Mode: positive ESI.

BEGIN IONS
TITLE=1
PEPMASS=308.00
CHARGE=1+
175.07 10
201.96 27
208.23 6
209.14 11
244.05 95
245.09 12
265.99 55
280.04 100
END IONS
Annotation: Reads as inorganic or metal-containing ion. This scan alone may not settle the call. RT = 0.7 min Energy setting: 35.

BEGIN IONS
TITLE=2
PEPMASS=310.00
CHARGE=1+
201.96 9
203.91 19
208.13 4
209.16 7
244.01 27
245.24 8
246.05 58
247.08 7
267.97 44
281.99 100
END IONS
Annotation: Reads as inorganic or metal-containing ion. This scan alone may not settle the call. RT = 0.7 min Energy setting: 35.

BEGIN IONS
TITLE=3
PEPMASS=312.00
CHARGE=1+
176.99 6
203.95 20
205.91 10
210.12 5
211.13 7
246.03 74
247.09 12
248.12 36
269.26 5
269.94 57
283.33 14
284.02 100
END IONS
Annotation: Reads as inorganic or metal-containing ion. This scan alone may not settle the call. RT = 0.7 min Energy setting: 35.

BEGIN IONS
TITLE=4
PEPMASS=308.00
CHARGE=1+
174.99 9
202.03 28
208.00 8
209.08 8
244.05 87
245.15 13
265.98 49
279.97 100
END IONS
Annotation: Reads as inorganic or metal-containing ion. This scan alone may not settle the call. RT = 0.7 min Energy setting: 35.

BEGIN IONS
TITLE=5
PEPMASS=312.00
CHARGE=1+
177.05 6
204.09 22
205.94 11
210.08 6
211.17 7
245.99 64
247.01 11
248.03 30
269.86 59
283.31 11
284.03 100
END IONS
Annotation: Reads as inorganic or metal-containing ion. This scan alone may not settle the call. RT = 0.7 min Energy setting: 35.

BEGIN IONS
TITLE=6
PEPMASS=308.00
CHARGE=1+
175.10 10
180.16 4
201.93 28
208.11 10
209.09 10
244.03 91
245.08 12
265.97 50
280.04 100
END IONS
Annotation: Reads as inorganic or metal-containing ion. This scan alone may not settle the call. RT = 0.7 min Energy setting: 35.

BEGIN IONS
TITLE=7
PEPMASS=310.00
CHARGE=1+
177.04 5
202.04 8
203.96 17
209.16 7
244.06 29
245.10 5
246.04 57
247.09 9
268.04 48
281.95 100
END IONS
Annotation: Reads as inorganic or metal-containing ion. This scan alone may not settle the call. RT = 0.7 min Energy setting: 35.

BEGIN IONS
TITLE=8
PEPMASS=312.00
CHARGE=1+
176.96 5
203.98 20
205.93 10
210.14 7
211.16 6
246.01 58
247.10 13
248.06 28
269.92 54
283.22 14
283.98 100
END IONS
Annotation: Reads as inorganic or metal-containing ion. This scan alone may not settle the call. RT = 0.7 min Energy setting: 35.

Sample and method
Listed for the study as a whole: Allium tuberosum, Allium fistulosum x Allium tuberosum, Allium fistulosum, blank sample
Instrument: LTQ-FT (Thermo Fisher Scientific)
Run details: tissue: leaf; organism: Allium fistulosum x Allium tuberosum; cultivar: Nakamidori
Dataset: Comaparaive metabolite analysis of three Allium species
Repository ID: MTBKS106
